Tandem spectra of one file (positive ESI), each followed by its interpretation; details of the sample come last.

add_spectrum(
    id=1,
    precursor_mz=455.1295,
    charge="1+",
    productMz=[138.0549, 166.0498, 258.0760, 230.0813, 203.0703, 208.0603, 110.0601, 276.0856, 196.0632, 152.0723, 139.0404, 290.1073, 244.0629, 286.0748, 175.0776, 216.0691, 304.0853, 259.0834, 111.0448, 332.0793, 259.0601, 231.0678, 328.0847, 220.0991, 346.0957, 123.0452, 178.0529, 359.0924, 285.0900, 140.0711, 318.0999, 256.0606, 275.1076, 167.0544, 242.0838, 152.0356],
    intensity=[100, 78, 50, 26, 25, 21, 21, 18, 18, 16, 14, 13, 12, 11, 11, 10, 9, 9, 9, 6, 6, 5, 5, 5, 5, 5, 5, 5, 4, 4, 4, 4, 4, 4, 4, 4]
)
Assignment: Low-mass fragments fit 138.0549 C7H8NO2+, 110.0601 C6H8NO+. No formula scored well. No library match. Retention time: 93 s.

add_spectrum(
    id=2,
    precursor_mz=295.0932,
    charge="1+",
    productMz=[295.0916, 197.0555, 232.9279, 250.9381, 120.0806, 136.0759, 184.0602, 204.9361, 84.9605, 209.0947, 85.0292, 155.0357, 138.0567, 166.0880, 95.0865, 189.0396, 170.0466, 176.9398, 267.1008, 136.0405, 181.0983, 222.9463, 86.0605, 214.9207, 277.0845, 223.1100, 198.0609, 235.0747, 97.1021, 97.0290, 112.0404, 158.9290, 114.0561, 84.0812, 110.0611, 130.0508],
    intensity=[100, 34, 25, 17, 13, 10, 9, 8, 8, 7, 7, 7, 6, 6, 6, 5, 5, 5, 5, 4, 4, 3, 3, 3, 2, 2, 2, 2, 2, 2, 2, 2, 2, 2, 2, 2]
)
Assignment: Ion formula probably C13H15N2O6+. This scan alone may not settle the call. Retention time: 88 s.

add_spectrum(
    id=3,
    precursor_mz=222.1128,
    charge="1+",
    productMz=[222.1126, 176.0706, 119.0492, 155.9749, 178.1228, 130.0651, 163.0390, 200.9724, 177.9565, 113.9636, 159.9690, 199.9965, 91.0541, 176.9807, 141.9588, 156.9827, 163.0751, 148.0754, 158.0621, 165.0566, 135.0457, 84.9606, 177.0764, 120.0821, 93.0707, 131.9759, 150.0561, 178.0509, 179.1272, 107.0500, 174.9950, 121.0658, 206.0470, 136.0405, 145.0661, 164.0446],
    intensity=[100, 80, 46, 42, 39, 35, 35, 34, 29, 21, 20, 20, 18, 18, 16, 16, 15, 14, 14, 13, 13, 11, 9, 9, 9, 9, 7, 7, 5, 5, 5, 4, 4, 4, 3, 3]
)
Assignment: Ion formula C12H16NO3+; adduct and structure open. Retention time: 91 s.

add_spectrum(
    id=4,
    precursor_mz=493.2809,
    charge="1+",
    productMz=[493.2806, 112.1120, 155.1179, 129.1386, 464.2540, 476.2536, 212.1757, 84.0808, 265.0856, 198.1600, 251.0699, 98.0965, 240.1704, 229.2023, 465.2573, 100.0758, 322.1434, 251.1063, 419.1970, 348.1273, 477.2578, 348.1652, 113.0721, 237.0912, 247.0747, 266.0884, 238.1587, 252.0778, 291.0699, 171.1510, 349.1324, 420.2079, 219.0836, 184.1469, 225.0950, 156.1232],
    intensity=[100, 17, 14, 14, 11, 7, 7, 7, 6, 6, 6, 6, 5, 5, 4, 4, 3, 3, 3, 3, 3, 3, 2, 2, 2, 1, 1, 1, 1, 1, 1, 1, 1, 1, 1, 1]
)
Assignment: [M+H]+ of C28H36N4O4; a weak lead is O=C1C2c3cc(ccc3OC2c2ccc(O)cc2)C2CC(O)=NCCCN1CCCCNCCCN2 or something close to it. Class: 2-arylbenzofuran flavonoids. (p = 0.52). Retention time: 92 s.
Chance of each structure for C28H36N4O4 [M+H]+: O=C1C2c3cc(ccc3OC2c2ccc(O)cc2)C2CC(O)=NCCCN1CCCCNCCCN2: 42% | O=C1CC2NCCCNCCCCN(CCCN1)C(=O)C1c3c(cccc32)OC1c1ccc(O)cc1: 13% | O=C1CC2NCCCNCCCCN(CCCN1)C(=O)C=Cc1ccc(O)c(c1)Oc1ccc2cc1: 6% | other: 39%
Annotated peaks: 493.2806: precursor | 476.2536: C28H34N3O4+ loss of NH3 | 464.2540: C27H34N3O4+ loss of CH3N | 419.1970: C25H27N2O4+ loss of C3H10N2 | 322.1434: C20H20NO3+ loss of C8H17N3O | 265.0856: C17H13O3+ | 251.1063: C17H15O2+ | 251.0699: C16H11O3+ | 247.0747: C17H11O2+ | 240.1704: C12H22N3O2+ | 238.1587: C17H20N+ | 237.0912: C16H13O2+ | 229.2023: C11H25N4O+ | 212.1757: C11H22N3O+ | 198.1600: C10H20N3O+ | 155.1179: C8H15N2O+ | 129.1386: C7H17N2+ | 112.1120: C7H14N+ | 100.0758: C5H10NO+ | 98.0965: C6H12N+ | 84.0808: C5H10N+

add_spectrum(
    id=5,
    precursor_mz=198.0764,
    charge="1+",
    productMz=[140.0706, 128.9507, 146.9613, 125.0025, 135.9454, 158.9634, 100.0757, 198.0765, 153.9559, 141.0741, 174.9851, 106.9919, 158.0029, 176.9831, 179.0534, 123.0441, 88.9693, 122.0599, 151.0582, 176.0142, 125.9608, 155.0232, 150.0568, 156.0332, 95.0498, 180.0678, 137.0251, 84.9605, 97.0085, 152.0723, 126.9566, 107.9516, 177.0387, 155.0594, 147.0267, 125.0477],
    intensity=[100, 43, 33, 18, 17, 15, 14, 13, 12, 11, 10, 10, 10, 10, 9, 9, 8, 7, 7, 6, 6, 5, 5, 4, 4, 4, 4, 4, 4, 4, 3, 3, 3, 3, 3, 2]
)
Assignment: Ion formula probably C9H12NO4+. This scan alone may not settle the call. Some main peaks are unassigned, so the spectrum may be mixed. Retention time: 94 s.

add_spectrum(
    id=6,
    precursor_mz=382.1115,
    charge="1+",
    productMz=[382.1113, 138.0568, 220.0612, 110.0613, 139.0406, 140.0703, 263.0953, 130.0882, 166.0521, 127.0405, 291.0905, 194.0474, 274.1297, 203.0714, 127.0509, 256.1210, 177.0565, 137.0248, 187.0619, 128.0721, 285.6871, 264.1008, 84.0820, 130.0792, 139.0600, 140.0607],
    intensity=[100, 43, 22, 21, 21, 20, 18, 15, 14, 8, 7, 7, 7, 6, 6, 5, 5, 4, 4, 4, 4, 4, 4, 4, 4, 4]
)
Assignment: Ion formula C15H21NNaO9+; adduct and structure open. This ion alone may not settle the call. Retention time: 91 s.

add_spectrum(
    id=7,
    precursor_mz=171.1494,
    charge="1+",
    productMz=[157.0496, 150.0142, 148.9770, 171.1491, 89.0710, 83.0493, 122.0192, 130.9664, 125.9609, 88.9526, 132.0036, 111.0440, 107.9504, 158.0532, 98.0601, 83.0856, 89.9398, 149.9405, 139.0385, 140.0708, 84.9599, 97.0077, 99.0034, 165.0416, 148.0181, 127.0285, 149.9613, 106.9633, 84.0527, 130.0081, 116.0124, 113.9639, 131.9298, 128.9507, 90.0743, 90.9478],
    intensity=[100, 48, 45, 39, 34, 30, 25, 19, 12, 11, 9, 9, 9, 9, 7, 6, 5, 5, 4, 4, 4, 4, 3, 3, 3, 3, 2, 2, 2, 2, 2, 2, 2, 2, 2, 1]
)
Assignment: Ion formula probably C9H19N2O+. Possibly formed in the source. Some main peaks are unassigned, so the spectrum may be mixed. Retention time: 93 s.

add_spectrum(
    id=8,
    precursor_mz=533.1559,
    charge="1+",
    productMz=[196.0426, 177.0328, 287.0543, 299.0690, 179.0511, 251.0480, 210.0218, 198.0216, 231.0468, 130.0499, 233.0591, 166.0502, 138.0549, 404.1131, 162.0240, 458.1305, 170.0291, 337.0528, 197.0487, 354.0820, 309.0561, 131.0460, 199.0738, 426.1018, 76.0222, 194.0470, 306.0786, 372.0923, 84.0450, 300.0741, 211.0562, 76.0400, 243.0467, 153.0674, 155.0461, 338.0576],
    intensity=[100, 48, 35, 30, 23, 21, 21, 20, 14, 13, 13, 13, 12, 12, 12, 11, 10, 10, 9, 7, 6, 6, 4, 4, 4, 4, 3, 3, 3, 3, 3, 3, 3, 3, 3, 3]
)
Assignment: Likely formula C20H28N4O11S ([M+H]+, ion C20H29N4O11S+). Class: Carboxylic acids and derivatives. (p = 0.79). Retention time: 92 s.
Annotated peaks: 458.1305: C14H26N4O11S+• | 404.1131: C15H22N3O8S+ loss of C5H7NO3 | 309.0561: C9H13N2O10+ | 299.0690: C12H15N2O5S+ | 210.0218: C9H8NO3S+ | 198.0216: C8H8NO3S+ | 196.0426: C9H10NO2S+ | 179.0511: C8H9N3S+• | 170.0291: C3H8NO7+ | 166.0502: C8H8NO3+ | 162.0240: C8H6N2S+• | 138.0549: C7H8NO2+ | 131.0460: C4H7N2O3+ | 130.0499: C5H8NO3+

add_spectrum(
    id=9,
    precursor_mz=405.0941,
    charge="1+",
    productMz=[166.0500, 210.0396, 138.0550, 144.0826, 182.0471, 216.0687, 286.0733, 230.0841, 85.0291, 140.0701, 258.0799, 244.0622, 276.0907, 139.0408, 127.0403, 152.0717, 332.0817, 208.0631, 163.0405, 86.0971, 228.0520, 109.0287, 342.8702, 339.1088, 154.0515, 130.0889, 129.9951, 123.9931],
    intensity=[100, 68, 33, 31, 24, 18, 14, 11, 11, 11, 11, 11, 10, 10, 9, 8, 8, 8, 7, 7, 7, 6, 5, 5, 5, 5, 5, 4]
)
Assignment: Low-mass fragments fit 138.0550 C7H8NO2+, 109.0287 C6H5O2+. No formula scored well. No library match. Retention time: 89 s.

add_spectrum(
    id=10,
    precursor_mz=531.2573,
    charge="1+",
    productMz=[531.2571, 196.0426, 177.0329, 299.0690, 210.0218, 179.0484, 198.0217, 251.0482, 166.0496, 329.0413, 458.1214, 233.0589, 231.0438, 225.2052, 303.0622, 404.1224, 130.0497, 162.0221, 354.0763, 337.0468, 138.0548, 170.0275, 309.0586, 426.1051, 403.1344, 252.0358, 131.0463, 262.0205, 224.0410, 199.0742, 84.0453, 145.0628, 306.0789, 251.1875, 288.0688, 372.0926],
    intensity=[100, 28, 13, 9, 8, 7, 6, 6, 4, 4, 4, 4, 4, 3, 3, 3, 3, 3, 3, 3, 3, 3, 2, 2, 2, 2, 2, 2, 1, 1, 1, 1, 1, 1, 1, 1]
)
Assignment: Likely formula C28H36N4O5 ([M+Na]+, ion C28H36N4NaO5+). This ion alone may not settle the call. (p = 0.89). Retention time: 93 s.
Annotated peaks: 531.2571: precursor | 404.1224: C20H19N3NaO5+ loss of C8H17N | 329.0413: C18H10NaO5+ | 309.0586: C13H10N4NaO4+ | 303.0622: C17H12NaO4+ | 299.0690: C18H12NaO3+ | 251.1875: C13H23N4O+ | 233.0589: C16H9O2+ | 225.2052: C10H26N4Na+ | 179.0484: C13H7O+ | 166.0496: C8H8NO3+ | 145.0628: C8H10NaO+ | 138.0548: C7H8NO2+ | 131.0463: C7H8NaO+ | 130.0497: C5H8NO3+ | 84.0453: C4H6NO+

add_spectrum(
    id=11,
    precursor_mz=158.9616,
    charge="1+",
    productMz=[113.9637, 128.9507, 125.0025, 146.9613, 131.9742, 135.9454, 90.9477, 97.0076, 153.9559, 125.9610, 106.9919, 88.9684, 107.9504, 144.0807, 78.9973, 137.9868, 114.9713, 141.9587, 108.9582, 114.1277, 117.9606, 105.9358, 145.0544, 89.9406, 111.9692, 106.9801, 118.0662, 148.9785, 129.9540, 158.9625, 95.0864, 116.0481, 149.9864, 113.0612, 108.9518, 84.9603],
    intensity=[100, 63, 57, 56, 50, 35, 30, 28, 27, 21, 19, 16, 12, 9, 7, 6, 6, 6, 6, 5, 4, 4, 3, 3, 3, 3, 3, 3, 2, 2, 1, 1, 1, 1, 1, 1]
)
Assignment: Reads as inorganic or metal-containing ion. (p = 0.80). Retention time: 91 s.

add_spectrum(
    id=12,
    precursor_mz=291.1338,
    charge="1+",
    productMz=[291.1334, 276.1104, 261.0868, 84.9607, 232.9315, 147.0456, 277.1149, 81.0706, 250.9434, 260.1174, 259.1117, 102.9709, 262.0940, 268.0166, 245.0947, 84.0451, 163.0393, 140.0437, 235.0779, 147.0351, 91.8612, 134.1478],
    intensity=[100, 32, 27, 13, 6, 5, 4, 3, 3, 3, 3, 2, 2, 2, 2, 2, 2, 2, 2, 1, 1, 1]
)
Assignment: Ion formula probably C15H19N2O4+. This ion alone may not settle the call. (p = 0.67). Retention time: 89 s.
Annotated peaks: 291.1334: precursor | 276.1104: C14H16N2O4+• | 261.0868: C13H13N2O4+ loss of C2H6 | 163.0393: C9H7O3+ loss of C6H12N2O | 84.0451: C4H6NO+ | 81.0706: C6H9+

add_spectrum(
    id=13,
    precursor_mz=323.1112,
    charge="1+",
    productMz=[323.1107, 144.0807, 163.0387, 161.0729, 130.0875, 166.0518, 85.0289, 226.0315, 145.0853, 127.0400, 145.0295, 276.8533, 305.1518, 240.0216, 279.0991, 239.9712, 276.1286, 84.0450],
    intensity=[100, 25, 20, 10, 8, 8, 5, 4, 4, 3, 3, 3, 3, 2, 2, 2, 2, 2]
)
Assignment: Low-mass fragments fit 144.0807 C10H10N+, 85.0289 C4H5O2+, 84.0450 C4H6NO+. No formula scored well. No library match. Retention time: 93 s.

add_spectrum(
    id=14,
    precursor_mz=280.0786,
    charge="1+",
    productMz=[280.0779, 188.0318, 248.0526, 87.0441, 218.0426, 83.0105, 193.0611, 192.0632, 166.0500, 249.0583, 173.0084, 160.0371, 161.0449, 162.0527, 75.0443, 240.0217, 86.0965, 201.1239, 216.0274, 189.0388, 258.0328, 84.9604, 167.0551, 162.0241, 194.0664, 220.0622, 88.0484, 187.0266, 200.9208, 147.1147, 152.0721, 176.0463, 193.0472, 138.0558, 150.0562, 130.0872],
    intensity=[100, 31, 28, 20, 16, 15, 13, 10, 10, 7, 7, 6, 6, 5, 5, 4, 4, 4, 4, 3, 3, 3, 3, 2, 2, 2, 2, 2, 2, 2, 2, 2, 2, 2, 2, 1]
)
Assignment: Ion formula probably C11H15NNaO6+. This scan alone may not settle the call. (p = 0.75). Retention time: 96 s.
Annotated peaks: 280.0779: precursor | 248.0526: C10H11NNaO5+ loss of CH4O | 218.0426: C9H9NNaO4+ loss of C2H6O2 | 193.0472: C8H10NaO4+ loss of C3H5NO2 | 192.0632: C8H11NNaO3+ loss of C3H4O3 | 189.0388: C7H9O6+ loss of C4H6NNa | 188.0318: C8H7NNaO3+ loss of C3H8O3 | 173.0084: C6H5O6+ loss of C5H10NNa | 166.0500: C8H8NO3+ loss of C3H7NaO3 | 162.0527: C7H9NNaO2+ loss of C4H6O4 | 161.0449: C6H9O5+ loss of C5H6NNaO | 160.0371: C7H7NNaO2+ loss of C4H8O4 | 138.0558: C7H8NO2+ loss of C4H7NaO4 | 130.0872: C6H12NO2+ loss of C5H3NaO4 | 87.0441: C4H7O2+ loss of C7H8NNaO4 | 86.0965: C5H12N+ loss of C6H3NaO6 | 83.0105: C2H4NaO2+ loss of C9H11NO4 | 75.0443: C3H7O2+

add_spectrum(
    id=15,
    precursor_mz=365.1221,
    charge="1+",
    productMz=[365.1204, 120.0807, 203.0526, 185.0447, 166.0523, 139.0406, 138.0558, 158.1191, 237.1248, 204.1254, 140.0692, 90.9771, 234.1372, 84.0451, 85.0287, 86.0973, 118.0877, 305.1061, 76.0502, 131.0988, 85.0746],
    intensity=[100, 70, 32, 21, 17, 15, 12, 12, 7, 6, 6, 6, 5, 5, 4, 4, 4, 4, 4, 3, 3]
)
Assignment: Low-mass fragments fit 120.0807 C8H10N+, 85.0287 C4H5O2+. No formula scored well. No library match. Retention time: 94 s.

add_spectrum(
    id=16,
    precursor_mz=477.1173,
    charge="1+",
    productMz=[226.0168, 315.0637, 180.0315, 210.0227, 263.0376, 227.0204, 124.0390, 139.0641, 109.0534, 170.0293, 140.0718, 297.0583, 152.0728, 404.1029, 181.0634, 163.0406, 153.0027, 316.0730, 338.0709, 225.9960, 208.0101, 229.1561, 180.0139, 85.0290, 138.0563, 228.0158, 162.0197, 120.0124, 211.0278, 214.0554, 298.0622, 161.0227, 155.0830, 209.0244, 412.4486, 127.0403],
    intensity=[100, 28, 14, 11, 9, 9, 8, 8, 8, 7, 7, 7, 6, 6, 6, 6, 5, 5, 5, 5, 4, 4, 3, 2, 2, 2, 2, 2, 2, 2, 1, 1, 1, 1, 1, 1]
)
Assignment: Likely formula C18H24N2O11S ([M+H]+, ion C18H25N2O11S+). (p = 0.72). Retention time: 94 s.
Annotated peaks: 338.0709: C11H16NO11+ loss of C7H9NS | 315.0637: C12H15N2O6S+ loss of C6H10O5 | 297.0583: C17H13O3S+ loss of CH12N2O8 | 263.0376: C13H11O4S+ | 226.0168: C9H8NO4S+ | 210.0227: C9H8NO3S+ | 181.0634: C5H13N2O3S+ | 170.0293: C3H8NO7+ | 153.0027: C3H5O7+ | 124.0390: C6H6NO2+

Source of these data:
Sample origin: Zea mays with Bacillus subtilis
MS platform: Q-Exactive
Preparation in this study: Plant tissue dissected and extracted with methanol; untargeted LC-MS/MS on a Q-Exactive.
Treatment: Bacillus subtilis inoculation
Material: corn plant tissue
Extract: methanol
Dataset: Corn-Bacillus Interaction V
